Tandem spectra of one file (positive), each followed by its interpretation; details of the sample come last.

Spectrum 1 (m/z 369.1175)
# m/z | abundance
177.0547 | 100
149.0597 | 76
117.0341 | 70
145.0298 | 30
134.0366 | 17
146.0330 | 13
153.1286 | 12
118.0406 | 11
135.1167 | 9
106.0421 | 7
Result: Ion C17H21O9+, likely [M+H]+ of C17H20O9; structure open. Likely class: Cinnamic acids and derivatives. A better scan would help confirm this. (p = 0.86). Observed at 110 s.
Fragment ions: m/z 177.0547 C10H9O3+ | m/z 153.1286 C10H17O+ | m/z 149.0597 C9H9O2+ | m/z 145.0298 C9H5O2+ | m/z 135.1167 C10H15+ | m/z 117.0341 C8H5O+
Ranked candidates for C17H20O9 [M+H]+: Methyl chlorogenate, COC(=O)C1(O)CC(O)C(O)C(OC(=O)C=Cc2ccc(O)c(O)c2)C1, p=30% | Methyl-4-O-caffeoylquinate, COC(=O)C1(O)CC(O)C(OC(=O)C=Cc2ccc(O)c(O)c2)C(O)C1, p=9% | 3-O-caffeoyl-1-methylquinic acid, COC1(C(=O)O)CC(O)C(O)C(OC(=O)C=Cc2ccc(O)c(O)c2)C1, p=5% | COC1(C(=O)O)CC(O)C(OC(=O)C=Cc2ccc(O)c(O)c2)C(O)C1, p=3% | COC1(C(=O)O)CCC(OC(=O)C=Cc2ccc(O)c(O)c2)C(O)C1O, p=3% | something else, p=50%

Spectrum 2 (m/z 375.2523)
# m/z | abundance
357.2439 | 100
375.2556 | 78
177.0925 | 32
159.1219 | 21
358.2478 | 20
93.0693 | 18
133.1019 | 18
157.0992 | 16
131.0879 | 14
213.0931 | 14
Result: Best ion formula, uncertain: C23H35O4+. (p = 0.66). Observed at 136 s.
Fragment ions: m/z 375.2556 C23H35O4+ precursor | m/z 357.2439 C23H33O3+ | m/z 177.0925 C11H13O2+ | m/z 133.1019 C10H13+ | m/z 93.0693 C7H9+
Ranked candidates for C23H34O4 [M+H]+: Digitoxigenin, CC12CCC(O)CC1CCC1C2CCC2(C)C(C3=CC(=O)OC3)CCC12O, p=28% | CC1OC(=O)C23CCC4C(CCC5CC6(CCC54C)OCCO6)C2CCC13, p=3% | something else, p=69%

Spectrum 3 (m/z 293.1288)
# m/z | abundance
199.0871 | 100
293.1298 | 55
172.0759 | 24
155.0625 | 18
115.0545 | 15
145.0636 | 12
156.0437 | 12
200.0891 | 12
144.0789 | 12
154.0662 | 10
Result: Tentatively 4-({5-[(4-hydroxyphenyl)methyl]pyrazin-2-yl}methyl)phenol, Oc1ccc(Cc2cnc(Cc3ccc(O)cc3)cn2)cc1 (C18H16N2O2, [M+H]+). Likely class: Phenols. (p = 0.51). Observed at 157 s.
Fragment ions: m/z 293.1298 C18H17N2O2+ precursor | m/z 199.0871 C12H11N2O+ | m/z 172.0759 C11H10NO+ | m/z 156.0437 C10H6NO+ | m/z 154.0662 C11H8N+ | m/z 145.0636 C10H9O+ | m/z 144.0789 C10H10N+ | m/z 115.0545 C9H7+
Ranked candidates for C18H16N2O2 [M+H]+: 4-({5-[(4-hydroxyphenyl)methyl]pyrazin-2-yl}methyl)phenol, Oc1ccc(Cc2cnc(Cc3ccc(O)cc3)cn2)cc1, p=51% | Lentzeacin C, Oc1ccc(Cc2cncc(Cc3ccc(O)cc3)n2)cc1, p=4% | something else, p=45%

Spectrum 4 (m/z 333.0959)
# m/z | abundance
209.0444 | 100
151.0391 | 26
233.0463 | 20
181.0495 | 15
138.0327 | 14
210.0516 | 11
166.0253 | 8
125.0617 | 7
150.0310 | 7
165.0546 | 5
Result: Tentatively sulochrin, COC(=O)c1cc(O)cc(OC)c1C(=O)c1c(O)cc(C)cc1O or a related isomer (C17H16O7, [M+H]+). Likely class: Benzene and substituted derivatives. (p = 0.66). Observed at 166 s.
Fragment ions: m/z 233.0463 C12H9O5+ | m/z 209.0444 C10H9O5+ | m/z 181.0495 C9H9O4+ | m/z 165.0546 C9H9O3+ | m/z 151.0391 C8H7O3+
Ranked candidates for C17H16O7 [M+H]+: COC(=O)c1cc(OC)cc(O)c1C(=O)c1c(O)cc(C)cc1O, p=7% | sulochrin, COC(=O)c1cc(O)cc(OC)c1C(=O)c1c(O)cc(C)cc1O, p=7% | 2-(2,6-dihydroxy-4-methylbenzoyl)-3,5-dimethoxybenzoic acid, COc1cc(OC)c(C(=O)c2c(O)cc(C)cc2O)c(C(=O)O)c1, p=6% | something else, p=80%

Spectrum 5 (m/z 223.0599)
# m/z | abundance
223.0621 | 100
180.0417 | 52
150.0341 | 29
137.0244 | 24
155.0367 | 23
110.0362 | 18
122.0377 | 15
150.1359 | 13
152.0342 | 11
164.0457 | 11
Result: Best ion formula, uncertain: C11H11O5+. (p = 0.54). Observed at 188 s.
Fragment ions: m/z 223.0621 C11H11O5+ precursor | m/z 137.0244 C7H5O3+

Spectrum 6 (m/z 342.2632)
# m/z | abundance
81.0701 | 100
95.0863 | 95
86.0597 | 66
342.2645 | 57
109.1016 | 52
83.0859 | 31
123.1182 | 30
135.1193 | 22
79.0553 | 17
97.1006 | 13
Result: Best ion formula, uncertain: C19H36NO4+. (p = 0.80). Observed at 191 s.
Fragment ions: m/z 342.2645 C19H36NO4+ precursor | m/z 123.1182 C9H15+ | m/z 109.1016 C8H13+ | m/z 97.1006 C7H13+ | m/z 95.0863 C7H11+ | m/z 86.0597 C4H8NO+ | m/z 83.0859 C6H11+ | m/z 81.0701 C6H9+ | m/z 79.0553 C6H7+

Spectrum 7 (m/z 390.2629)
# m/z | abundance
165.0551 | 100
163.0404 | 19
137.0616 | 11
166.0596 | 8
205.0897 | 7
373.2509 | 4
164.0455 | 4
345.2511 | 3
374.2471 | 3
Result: Likely LL-Z1272.Episilon, CC(=CCc1c(O)cc(C)c(C=O)c1O)CCC1(C)C(C)CCC(=O)C1C (C23H32O4, [M+NH4]+). Likely class: Prenol lipids. (p = 0.75). Observed at 239 s.
Fragment ions: m/z 165.0551 C9H9O3+ (piece *Cc1c(O)cc(C)c(C=O)c1O) | m/z 163.0404 C9H7O3+ | m/z 137.0616 C8H9O2+
Ranked candidates for C23H32O4 [M+NH4]+: LL-Z1272.Episilon, CC(=CCc1c(O)cc(C)c(C=O)c1O)CCC1(C)C(C)CCC(=O)C1C, p=75% | C=C(CCC=C(C)CCC=C(C)C)C(O)Cc1c(O)cc(C)c(C=O)c1O, p=3% | something else, p=22%

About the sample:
Instrument: Maxis II HD Bruker q-TOF
Preparation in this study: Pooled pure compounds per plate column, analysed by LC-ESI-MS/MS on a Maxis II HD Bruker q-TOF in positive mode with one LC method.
Study design: A spectral library of natural product standards from the NIH NGC collection, analysed by untargeted LC-MS/MS in positive ionization mode. Each run is a pooled well of pure compounds from a 96-well plate, so there are no experimental groups to compare.
Run details: material: methyl 2-(2,6-dihydroxy-4-methylbenzoyl)-3,5-dihydroxybenzoate; run type: standard
Study: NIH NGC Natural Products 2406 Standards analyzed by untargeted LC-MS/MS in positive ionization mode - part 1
